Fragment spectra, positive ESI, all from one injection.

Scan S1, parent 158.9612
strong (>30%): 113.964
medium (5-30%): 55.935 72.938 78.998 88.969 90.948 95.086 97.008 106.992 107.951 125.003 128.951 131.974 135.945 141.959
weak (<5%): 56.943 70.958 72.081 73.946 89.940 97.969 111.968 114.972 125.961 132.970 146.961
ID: Reads as inorganic or metal-containing ion. (p = 0.80). Elutes at 2.1 min.

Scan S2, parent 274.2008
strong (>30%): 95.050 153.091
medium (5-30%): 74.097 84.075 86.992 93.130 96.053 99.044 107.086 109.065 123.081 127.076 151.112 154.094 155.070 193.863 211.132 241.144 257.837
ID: Best ion formula, uncertain: C14H28NO4+. This scan alone may not settle the call. Much of the strong signal is not assigned to this ion. Elutes at 2.3 min.

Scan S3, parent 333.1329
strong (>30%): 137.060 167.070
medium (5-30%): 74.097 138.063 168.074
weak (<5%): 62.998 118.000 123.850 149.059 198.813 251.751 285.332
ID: Ion formula C18H21O6+; adduct and structure open. This scan alone may not settle the call. (p = 0.98). Elutes at 2.1 min.
Fragment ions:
m/z 137.060 C8H9O2+
m/z 167.070 C9H11O3+

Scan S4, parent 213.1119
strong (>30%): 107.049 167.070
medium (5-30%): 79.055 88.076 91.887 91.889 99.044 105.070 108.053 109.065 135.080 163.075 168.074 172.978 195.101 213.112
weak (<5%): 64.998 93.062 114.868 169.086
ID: Tentatively 4-(3-hydroxypropyl)-2,6-dimethoxyphenol, COc1cc(CCCO)cc(OC)c1O (C11H16O4, [M+H]+). Likely class: Phenols. (p = 0.66). Elutes at 2.2 min.
Fragment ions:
m/z 79.055 C6H7+
m/z 99.044 C5H7O2+
m/z 105.070 C8H9+
m/z 107.049 C7H7O+
m/z 109.065 C7H9O+
m/z 135.080 C9H11O+ (loss of C2H6O3)
m/z 163.075 C10H11O2+ (loss of CH6O2)
m/z 167.070 C9H11O3+ (loss of C2H6O)
m/z 169.086 C9H13O3+ (loss of C2H4O)
m/z 195.101 C11H15O3+ (loss of H2O)
m/z 213.112 C11H17O4+ (precursor)
Structure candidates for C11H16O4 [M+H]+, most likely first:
4-(3-hydroxypropyl)-2,6-dimethoxyphenol, COc1cc(CCCO)cc(OC)c1O, p=0.66
something else, p=0.34

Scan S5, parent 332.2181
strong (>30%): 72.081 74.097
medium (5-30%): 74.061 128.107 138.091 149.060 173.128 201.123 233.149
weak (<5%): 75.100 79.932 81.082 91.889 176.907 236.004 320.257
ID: Likely formula C15H29N3O5 ([M+H]+, ion C15H30N3O5+). (p = 0.78). Elutes at 2.3 min.
Fragment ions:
m/z 72.081 C4H10N+
m/z 74.061 C3H8NO+
m/z 74.097 C4H12N+
m/z 128.107 C7H14NO+
m/z 138.091 C8H12NO+
m/z 149.060 C9H9O2+
m/z 173.128 C8H17N2O2+
m/z 201.123 C9H17N2O3+
m/z 233.149 C10H21N2O4+ (loss of C5H9NO)

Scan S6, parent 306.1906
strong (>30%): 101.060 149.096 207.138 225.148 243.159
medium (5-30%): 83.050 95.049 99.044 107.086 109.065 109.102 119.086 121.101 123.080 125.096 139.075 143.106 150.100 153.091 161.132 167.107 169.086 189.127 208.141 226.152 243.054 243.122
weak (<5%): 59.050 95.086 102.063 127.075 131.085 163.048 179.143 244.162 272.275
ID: Likely formula C14H24O6 ([M+NH4]+, ion C14H28NO6+). (p = 0.88). Elutes at 2.4 min.
Fragment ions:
m/z 83.050 C5H7O+
m/z 95.049 C6H7O+
m/z 95.086 C7H11+
m/z 99.044 C5H7O2+
m/z 101.060 C5H9O2+
m/z 107.086 C8H11+
m/z 109.065 C7H9O+
m/z 109.102 C8H13+
m/z 119.086 C9H11+
m/z 121.101 C9H13+
m/z 123.080 C8H11O+
m/z 125.096 C8H13O+
m/z 127.075 C7H11O2+
m/z 139.075 C8H11O2+
m/z 143.106 C8H15O2+
m/z 149.096 C10H13O+
m/z 153.091 C9H13O2+
m/z 161.132 C12H17+
m/z 167.107 C10H15O2+
m/z 179.143 C12H19O+
m/z 189.127 C13H17O+
m/z 207.138 C13H19O2+ (loss of CH9NO4)
m/z 225.148 C13H21O3+ (loss of CH7NO3)
m/z 243.122 C12H19O5+ (loss of C2H9NO)
m/z 243.159 C13H23O4+ (loss of CH5NO2)

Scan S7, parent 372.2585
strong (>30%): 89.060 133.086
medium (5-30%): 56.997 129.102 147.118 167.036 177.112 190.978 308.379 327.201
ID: Tentatively CCOCCOCCOCCOCCOCCOCCOCCO (C16H34O8, [M+NH4]+). Likely class: Organooxygen compounds. (p = 0.53). Elutes at 2.2 min.
Fragment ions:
m/z 56.997 C2HO2+
m/z 89.060 C4H9O2+
m/z 133.086 C6H13O3+
m/z 147.118 C11H15+
m/z 177.112 C8H17O4+
Structure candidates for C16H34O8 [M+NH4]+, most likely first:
CCOCCOCCOCCOCCOCCOCCOCCO, p=0.53
something else, p=0.47

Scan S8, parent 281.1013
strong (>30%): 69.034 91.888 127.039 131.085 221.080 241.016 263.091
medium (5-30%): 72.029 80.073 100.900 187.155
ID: Best ion formula, uncertain: C14H17O6+. (p = 0.70). Elutes at 2.2 min.
Fragment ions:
m/z 69.034 C4H5O+
m/z 127.039 C6H7O3+
m/z 131.085 C10H11+
m/z 221.080 C12H13O4+ (loss of C2H4O2)
m/z 263.091 C14H15O5+ (loss of H2O)
Structure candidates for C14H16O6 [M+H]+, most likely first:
C=C(C)C(=O)OCC(=O)OC1C2CC3C(=O)OC1C3C2, p=0.17
Zhepeiresinol, COc1cc(C2OCC3C(=O)OCC32)cc(OC)c1O, p=0.06
something else, p=0.77

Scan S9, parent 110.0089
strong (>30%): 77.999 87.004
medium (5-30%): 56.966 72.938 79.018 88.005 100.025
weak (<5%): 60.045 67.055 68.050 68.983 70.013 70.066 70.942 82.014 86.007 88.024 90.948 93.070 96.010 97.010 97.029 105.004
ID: Probably not a sample metabolite as such: magnesium adduct ion, MgC3H4NO2+. (p = 0.94). Elutes at 2.1 min.

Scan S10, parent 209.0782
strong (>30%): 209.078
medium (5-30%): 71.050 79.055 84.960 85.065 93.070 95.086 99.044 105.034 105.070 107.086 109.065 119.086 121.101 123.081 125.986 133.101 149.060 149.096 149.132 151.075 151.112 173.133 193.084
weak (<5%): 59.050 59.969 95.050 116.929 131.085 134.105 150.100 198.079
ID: Likely formula C9H14O4 ([M+Na]+, ion C9H14NaO4+). This scan alone may not settle the call. (p = 0.70). Elutes at 2.4 min.
Fragment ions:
m/z 59.050 C3H7O+
m/z 71.050 C4H7O+
m/z 79.055 C6H7+
m/z 85.065 C5H9O+
m/z 93.070 C7H9+
m/z 95.050 C6H7O+
m/z 95.086 C7H11+
m/z 99.044 C5H7O2+
m/z 105.034 C7H5O+
m/z 105.070 C8H9+
m/z 107.086 C8H11+
m/z 109.065 C7H9O+
m/z 123.081 C8H11O+ (loss of CH3NaO3)
m/z 149.060 C9H9O2+ (loss of H5NaO2)
m/z 151.075 C9H11O2+ (loss of H3NaO2)
m/z 209.078 C9H14NaO4+ (precursor)

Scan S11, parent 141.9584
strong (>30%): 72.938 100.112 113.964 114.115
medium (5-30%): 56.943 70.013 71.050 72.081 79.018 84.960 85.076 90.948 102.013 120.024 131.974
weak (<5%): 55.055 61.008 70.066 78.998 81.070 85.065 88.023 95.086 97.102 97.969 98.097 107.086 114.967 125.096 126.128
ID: Probably not a sample metabolite as such: iron adduct ion, FeC3H4NO2+. This scan alone may not settle the call. (p = 0.95). Elutes at 2.4 min.

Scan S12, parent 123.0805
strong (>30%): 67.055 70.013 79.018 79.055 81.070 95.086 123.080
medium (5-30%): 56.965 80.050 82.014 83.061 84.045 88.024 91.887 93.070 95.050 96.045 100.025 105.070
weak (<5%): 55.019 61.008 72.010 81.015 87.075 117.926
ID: Likely formula C8H10O ([M+H]+, ion C8H11O+). (p = 0.86). Elutes at 2.2 min.
Fragment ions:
m/z 55.019 C3H3O+ (loss of C5H8)
m/z 67.055 C5H7+ (loss of C3H4O)
m/z 79.018 C5H3O+ (loss of C3H8)
m/z 79.055 C6H7+ (loss of C2H4O)
m/z 81.070 C6H9+ (loss of C2H2O)
m/z 93.070 C7H9+ (loss of CH2O)
m/z 95.050 C6H7O+ (loss of C2H4)
m/z 95.086 C7H11+ (loss of CO)
m/z 105.070 C8H9+ (loss of H2O)
m/z 123.080 C8H11O+ (precursor)

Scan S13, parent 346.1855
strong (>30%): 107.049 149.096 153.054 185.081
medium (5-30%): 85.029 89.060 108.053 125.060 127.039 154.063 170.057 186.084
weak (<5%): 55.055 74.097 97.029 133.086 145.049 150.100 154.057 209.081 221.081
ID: [M+NH4]+ of C16H24O7; probably CC(O)CCc1ccc(OC2OC(CO)C(O)C(O)C2O)cc1 or a near isomer. (p = 0.76). Elutes at 2.2 min.
Fragment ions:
m/z 85.029 C4H5O2+
m/z 89.060 C4H9O2+
m/z 97.029 C5H5O2+
m/z 107.049 C7H7O+
m/z 125.060 C7H9O2+
m/z 127.039 C6H7O3+
m/z 145.049 C6H9O4+
m/z 149.096 C10H13O+
m/z 153.054 C8H9O3+
m/z 185.081 C9H13O4+
Structure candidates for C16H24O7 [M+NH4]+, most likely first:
Rhododendrin, CC(CCc1ccc(O)cc1)OC1OC(CO)C(O)C(O)C1O, p=0.30
CC(O)CCc1ccc(OC2OC(CO)C(O)C(O)C2O)cc1, p=0.14
something else, p=0.56

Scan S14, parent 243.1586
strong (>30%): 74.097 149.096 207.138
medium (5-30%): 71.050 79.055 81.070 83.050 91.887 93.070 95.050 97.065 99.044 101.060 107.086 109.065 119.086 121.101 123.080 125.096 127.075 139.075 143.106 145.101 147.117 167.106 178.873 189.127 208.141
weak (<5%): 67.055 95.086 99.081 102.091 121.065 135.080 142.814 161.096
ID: Likely formula C13H22O4 ([M+H]+, ion C13H23O4+). (p = 0.81). Elutes at 2.4 min.
Fragment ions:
m/z 67.055 C5H7+
m/z 71.050 C4H7O+
m/z 79.055 C6H7+
m/z 81.070 C6H9+
m/z 83.050 C5H7O+
m/z 93.070 C7H9+
m/z 95.050 C6H7O+
m/z 95.086 C7H11+
m/z 97.065 C6H9O+
m/z 99.044 C5H7O2+
m/z 99.081 C6H11O+
m/z 101.060 C5H9O2+
m/z 107.086 C8H11+
m/z 109.065 C7H9O+
m/z 119.086 C9H11+
m/z 121.065 C8H9O+
m/z 121.101 C9H13+
m/z 123.080 C8H11O+
m/z 125.096 C8H13O+
m/z 127.075 C7H11O2+
m/z 139.075 C8H11O2+
m/z 143.106 C8H15O2+
m/z 145.101 C11H13+ (loss of C2H10O4)
m/z 147.117 C11H15+ (loss of C2H8O4)
m/z 149.096 C10H13O+ (loss of C3H10O3)
m/z 161.096 C11H13O+ (loss of C2H10O3)
m/z 167.106 C10H15O2+ (loss of C3H8O2)
m/z 189.127 C13H17O+ (loss of 3 H2O)
m/z 207.138 C13H19O2+ (loss of 2 H2O)

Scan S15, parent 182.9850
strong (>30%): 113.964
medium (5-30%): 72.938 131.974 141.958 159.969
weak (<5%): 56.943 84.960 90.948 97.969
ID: Reads as inorganic or metal-containing ion. (p = 0.80). Elutes at 2.3 min.

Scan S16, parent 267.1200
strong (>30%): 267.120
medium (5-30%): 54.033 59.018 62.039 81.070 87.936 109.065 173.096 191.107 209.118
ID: Likely formula C12H20O5 ([M+Na]+, ion C12H20NaO5+). This scan alone may not settle the call. (p = 0.70). Elutes at 2.3 min.
Fragment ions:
m/z 81.070 C6H9+
m/z 109.065 C7H9O+
m/z 173.096 C12H13O+ (loss of H7NaO4)
m/z 191.107 C12H15O2+ (loss of H5NaO3)
m/z 209.118 C12H17O3+ (loss of H3NaO2)
m/z 267.120 C12H20NaO5+ (precursor)

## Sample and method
Organism: Homo sapiens
Mass spectrometer: Q Exactive
Study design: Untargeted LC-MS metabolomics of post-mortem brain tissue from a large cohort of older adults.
Sample: material: brain tissue
Study: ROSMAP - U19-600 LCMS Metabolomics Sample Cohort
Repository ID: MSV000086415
